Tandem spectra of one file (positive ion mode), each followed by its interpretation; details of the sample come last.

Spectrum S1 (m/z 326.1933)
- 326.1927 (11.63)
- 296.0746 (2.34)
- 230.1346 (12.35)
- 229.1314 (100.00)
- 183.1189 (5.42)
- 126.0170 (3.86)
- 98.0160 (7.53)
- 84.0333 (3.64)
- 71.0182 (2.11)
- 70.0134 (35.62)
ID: No confident formula. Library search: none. It comes off at 2.2 min.

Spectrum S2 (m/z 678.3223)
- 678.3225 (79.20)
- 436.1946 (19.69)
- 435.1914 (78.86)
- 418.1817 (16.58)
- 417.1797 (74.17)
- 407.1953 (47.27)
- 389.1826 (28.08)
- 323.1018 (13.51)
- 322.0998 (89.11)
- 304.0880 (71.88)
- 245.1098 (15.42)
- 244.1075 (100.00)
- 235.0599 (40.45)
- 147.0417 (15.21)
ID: Candidate ion formulas, none certain: C37H48N3O7S+ (score 0.09, explains 100%). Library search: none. It comes off at 2.2 min.

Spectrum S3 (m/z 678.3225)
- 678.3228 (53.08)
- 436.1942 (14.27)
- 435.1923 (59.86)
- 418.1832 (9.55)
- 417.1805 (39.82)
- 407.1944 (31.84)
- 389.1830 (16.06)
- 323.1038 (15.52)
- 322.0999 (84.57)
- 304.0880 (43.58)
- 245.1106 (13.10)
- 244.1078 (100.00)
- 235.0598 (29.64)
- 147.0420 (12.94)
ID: Candidate ion formulas, none certain: C37H48N3O7S+ (score 0.09, explains 100%). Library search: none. It comes off at 2.2 min.

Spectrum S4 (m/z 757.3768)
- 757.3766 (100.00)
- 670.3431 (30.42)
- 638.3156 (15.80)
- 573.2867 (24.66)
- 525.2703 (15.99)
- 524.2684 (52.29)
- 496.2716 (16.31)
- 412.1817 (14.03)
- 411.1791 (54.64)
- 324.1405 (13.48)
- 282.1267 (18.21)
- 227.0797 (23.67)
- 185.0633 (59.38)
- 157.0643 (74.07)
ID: Candidate ion formulas, none certain: C40H57N2O10S+ (score 0.17, explains 97%). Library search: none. It comes off at 2.6 min.

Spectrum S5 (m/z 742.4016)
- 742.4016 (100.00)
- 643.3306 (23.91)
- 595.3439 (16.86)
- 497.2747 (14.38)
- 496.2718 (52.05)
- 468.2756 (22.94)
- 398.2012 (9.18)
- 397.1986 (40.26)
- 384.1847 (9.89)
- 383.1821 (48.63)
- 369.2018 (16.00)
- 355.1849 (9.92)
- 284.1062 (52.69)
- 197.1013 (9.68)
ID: Candidate ion formulas, none certain: C35H61NNaO14+ (score 0.09, explains 100%). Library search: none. It comes off at 2.7 min.

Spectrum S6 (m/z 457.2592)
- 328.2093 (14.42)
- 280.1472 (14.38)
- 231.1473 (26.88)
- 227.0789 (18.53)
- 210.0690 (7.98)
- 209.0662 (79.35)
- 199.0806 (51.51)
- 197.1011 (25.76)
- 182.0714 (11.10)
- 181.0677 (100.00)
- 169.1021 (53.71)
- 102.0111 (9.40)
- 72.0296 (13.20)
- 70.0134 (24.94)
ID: Low-mass fragments fit 169.1021 C13H13+. No confident formula. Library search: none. It comes off at 2.8 min.

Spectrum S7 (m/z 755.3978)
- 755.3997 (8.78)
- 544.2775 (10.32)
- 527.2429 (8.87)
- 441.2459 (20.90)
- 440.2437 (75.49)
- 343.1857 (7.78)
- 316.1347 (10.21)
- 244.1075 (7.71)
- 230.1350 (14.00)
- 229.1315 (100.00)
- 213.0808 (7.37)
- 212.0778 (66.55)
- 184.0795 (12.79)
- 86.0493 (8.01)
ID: No confident formula. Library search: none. It comes off at 3.0 min.

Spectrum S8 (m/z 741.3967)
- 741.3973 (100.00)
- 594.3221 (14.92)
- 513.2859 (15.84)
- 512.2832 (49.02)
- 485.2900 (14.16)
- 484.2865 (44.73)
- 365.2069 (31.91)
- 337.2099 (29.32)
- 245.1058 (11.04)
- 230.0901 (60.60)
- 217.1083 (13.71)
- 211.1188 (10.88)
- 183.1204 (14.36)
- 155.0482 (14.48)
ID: Candidate ion formulas, none certain: C32H61N4O13S+ (score 0.11, explains 100%). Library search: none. It comes off at 3.0 min.

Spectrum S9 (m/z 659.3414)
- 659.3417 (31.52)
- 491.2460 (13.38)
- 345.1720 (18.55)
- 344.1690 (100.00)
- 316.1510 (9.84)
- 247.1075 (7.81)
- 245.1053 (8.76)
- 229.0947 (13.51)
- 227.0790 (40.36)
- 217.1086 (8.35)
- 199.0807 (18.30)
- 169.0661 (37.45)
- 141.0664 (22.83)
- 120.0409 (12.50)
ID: Candidate ion formulas, none certain: C31H51N2O13+ (score 0.15, explains 96%). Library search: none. It comes off at 3.1 min.

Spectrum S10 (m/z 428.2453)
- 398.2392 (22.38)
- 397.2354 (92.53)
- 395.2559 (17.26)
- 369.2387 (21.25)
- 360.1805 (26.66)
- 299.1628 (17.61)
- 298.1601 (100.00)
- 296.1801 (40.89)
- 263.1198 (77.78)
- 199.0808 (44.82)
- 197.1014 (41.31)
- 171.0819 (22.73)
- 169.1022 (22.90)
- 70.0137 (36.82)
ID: Mass differences fit C5H8 to 360.1805. Low-mass fragments fit 169.1022 C13H13+. No confident formula. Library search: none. It comes off at 3.4 min.

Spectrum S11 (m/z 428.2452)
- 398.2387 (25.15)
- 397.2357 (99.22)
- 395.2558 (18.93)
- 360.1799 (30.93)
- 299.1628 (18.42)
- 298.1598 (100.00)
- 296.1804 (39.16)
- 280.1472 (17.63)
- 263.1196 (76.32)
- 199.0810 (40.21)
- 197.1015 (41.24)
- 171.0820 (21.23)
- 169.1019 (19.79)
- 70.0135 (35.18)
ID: Mass differences fit C5H8 to 360.1799. Low-mass fragments fit 169.1019 C13H13+. No confident formula. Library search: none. It comes off at 3.4 min.

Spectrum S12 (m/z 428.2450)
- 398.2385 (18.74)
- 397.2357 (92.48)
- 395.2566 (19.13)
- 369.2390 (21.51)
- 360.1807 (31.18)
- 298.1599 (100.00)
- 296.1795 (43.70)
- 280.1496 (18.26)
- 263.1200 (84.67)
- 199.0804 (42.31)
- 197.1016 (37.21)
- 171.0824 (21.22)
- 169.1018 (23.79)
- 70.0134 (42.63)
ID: Mass differences fit C5H8 to 360.1807. Low-mass fragments fit 169.1018 C13H13+. No confident formula. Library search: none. It comes off at 3.4 min.

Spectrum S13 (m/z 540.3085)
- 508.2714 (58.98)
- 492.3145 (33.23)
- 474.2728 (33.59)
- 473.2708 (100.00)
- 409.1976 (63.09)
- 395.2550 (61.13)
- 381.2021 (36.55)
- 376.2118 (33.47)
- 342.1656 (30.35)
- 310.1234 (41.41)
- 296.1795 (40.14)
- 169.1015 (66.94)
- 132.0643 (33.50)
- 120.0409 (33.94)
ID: Low-mass fragments fit 169.1015 C13H13+, 132.0643 C5H10NO3+. No confident formula. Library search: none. It comes off at 3.8 min.

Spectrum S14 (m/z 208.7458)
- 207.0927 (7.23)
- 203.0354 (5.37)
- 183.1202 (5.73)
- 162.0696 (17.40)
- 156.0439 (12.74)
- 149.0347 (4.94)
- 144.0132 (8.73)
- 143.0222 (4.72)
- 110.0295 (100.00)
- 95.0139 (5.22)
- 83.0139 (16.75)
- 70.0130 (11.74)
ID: No confident formula. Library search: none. It comes off at 4.1 min.

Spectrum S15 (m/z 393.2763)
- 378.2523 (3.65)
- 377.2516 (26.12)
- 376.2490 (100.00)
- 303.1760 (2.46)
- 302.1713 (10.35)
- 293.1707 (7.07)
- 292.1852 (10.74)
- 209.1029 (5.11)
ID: Mass differences fit NH3 to 376.2490. Candidate ion formulas, none certain: C22H37N2O4+ (score 0.79, explains 48%). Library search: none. It comes off at 4.5 min.

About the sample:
Species: Pseudomonas fluorescens
Mass spectrometer: impact HD
Sample: strain: DSM 106121; extract: methanol; medium: DSMZ medium 830; setting: growth temperature 28 C
Project: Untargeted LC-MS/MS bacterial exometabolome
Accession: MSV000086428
